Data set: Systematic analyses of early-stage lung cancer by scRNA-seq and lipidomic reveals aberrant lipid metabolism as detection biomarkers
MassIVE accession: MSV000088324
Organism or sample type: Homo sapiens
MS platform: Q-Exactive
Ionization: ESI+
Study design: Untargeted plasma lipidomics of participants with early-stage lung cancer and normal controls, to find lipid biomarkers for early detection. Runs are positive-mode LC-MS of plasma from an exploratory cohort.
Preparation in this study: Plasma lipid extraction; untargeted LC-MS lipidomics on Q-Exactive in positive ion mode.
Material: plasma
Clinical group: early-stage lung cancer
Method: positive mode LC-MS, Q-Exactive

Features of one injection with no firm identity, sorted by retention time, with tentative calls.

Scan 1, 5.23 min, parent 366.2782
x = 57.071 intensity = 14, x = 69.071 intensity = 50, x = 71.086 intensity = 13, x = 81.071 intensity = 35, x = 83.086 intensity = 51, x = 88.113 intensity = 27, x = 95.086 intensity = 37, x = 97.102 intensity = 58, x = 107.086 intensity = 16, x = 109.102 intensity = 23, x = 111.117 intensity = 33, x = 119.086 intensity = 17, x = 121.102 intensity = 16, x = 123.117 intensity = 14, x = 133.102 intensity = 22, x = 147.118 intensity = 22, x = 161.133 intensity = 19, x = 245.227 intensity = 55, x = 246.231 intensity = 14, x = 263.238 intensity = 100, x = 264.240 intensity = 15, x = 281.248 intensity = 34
Composition C19H41ClNO3+; not identified further. This ion alone may not settle the call. Estimated probability 0.92.
Peak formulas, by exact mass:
  161.133 = C12H17+
  147.118 = C11H15+
  133.102 = C10H13+
  123.117 = C9H15+
  121.102 = C9H13+
  119.086 = C9H11+
  111.117 = C8H15+
  109.102 = C8H13+
  107.086 = C8H11+
  97.102 = C7H13+
  95.086 = C7H11+
  83.086 = C6H11+
  81.071 = C6H9+
  71.086 = C5H11+
  69.071 = C5H9+
  57.071 = C4H9+

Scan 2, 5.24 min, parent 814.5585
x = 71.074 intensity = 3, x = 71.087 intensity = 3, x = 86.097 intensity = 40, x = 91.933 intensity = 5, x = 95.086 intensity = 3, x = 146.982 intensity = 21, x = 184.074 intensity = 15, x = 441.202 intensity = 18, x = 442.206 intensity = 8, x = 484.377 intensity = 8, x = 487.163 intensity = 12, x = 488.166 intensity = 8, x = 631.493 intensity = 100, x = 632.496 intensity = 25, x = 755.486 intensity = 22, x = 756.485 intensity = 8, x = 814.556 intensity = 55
Likely the lipid PC 34:1;O2 (C42H82NO10P, [M+Na]+). Estimated probability 0.77.
Peak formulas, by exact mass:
  814.556 = C42H82NNaO10P+ (precursor)
  756.485 = C38H72NNaO10P+
  755.486 = C39H73NaO10P+
  146.982 = C2H5NaO4P+
  86.097 = C5H12N+

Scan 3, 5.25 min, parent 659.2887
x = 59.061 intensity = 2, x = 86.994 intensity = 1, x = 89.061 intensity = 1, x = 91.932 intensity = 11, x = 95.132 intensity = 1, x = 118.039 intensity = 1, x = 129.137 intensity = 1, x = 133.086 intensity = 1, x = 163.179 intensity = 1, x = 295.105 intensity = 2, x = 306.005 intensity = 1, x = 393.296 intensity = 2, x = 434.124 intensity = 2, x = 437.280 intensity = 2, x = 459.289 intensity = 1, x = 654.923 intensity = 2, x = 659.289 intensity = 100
Tentative composition C33H50NaO8P2+. This ion alone may not settle the call.

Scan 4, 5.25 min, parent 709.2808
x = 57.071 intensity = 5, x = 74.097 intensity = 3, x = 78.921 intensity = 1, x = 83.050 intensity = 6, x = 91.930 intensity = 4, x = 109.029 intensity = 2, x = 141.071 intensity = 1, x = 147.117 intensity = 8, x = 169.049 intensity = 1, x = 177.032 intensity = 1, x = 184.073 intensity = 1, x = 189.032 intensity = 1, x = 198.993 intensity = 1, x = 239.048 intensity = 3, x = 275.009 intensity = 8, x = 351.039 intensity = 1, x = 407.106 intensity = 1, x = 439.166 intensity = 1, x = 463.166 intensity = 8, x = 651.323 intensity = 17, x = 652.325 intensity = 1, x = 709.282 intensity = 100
Small ions: 147.117 C11H15+, 141.071 C11H9+, 74.097 C4H12N+, 57.071 C4H9+. No confident formula. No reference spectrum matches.

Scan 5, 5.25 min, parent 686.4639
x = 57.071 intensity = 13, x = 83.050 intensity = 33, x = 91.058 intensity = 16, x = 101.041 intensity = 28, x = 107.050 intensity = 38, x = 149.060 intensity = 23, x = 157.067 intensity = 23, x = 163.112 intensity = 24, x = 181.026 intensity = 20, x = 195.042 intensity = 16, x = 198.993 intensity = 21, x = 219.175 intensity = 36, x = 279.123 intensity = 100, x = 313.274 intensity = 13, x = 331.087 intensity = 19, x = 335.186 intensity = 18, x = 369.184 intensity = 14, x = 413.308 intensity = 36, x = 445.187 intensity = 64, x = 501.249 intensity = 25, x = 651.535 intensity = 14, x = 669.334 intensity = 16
C40H64NO8+; most likely C40H60O8 as [M+NH4]+. No structure assigned. Estimated probability 0.89.
Peak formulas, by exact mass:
  501.249 = C28H37O8+
  445.187 = C24H29O8+
  413.308 = C27H41O3+
  335.186 = C19H27O5+
  313.274 = C19H37O3+
  279.123 = C15H19O5+
  219.175 = C15H23O+
  163.112 = C11H15O+
  157.067 = C11H9O+
  149.060 = C9H9O2+
  107.050 = C7H7O+
  83.050 = C5H7O+
  57.071 = C4H9+
Structure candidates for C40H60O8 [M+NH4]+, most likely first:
  CC(C)(C)c1cc(CCC(=O)OCC2(COC(=O)CCc3cc(C(C)(C)C)c(O)c(C(C)(C)C)c3)COCOC2)cc(C(C)(C)C)c1O (in silico), p=0.19
  CC(COC=O)(COC(=O)CCc1cc(C(C)(C)C)c(O)c(C(C)(C)C)c1)COC(=O)CCc1cc(C(C)(C)C)c(O)c(C(C)(C)C)c1, p=0.04
  other, p=0.77

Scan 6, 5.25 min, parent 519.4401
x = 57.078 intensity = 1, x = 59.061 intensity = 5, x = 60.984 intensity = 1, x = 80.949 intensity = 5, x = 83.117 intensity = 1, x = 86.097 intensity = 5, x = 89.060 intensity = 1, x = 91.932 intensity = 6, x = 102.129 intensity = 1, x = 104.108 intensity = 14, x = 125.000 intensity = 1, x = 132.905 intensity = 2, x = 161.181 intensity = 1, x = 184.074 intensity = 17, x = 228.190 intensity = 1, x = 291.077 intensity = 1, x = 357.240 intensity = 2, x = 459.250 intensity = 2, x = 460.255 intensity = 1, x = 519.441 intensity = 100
Small ions: 104.108 C5H14NO+, 102.129 C6H16N+, 89.060 C4H9O2+, 86.097 C5H12N+, 59.061 C2H7N2+. Often a marker: 104.108 (choline); isomers are possible. No confident formula. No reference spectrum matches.

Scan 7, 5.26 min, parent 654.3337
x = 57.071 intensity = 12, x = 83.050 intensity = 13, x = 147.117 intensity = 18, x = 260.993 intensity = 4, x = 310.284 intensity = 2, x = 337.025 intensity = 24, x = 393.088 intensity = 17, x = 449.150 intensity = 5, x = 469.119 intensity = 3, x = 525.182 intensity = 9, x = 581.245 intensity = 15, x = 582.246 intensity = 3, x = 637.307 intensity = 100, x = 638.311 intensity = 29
[M+NH4]+ of C33H50O8P2; best candidate, uncertain: CC(C)(C)c1ccc(OP2(=O)OCC3(CO2)COP(=O)(Oc2ccc(C(C)(C)C)cc2C(C)(C)C)OC3)c(C(C)(C)C)c1. Estimated probability 0.62.
Peak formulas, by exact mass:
  637.307 = C33H51O8P2+
  581.245 = C29H43O8P2+
  525.182 = C25H35O8P2+
  449.150 = C19H31O8P2+
  393.088 = C15H23O8P2+
  147.117 = C11H15+
  83.050 = C5H7O+
  57.071 = C4H9+
Structure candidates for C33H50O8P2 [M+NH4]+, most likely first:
  CC(C)(C)c1ccc(OP2(=O)OCC3(CO2)COP(=O)(Oc2ccc(C(C)(C)C)cc2C(C)(C)C)OC3)c(C(C)(C)C)c1, p=0.62
  other, p=0.38

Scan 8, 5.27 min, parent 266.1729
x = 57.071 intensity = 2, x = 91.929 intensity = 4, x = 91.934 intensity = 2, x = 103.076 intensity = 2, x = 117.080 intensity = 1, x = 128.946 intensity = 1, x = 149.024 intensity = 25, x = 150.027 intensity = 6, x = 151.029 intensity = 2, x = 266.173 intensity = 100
Composition C13H25NNaO3+; not identified further. This ion alone may not settle the call.
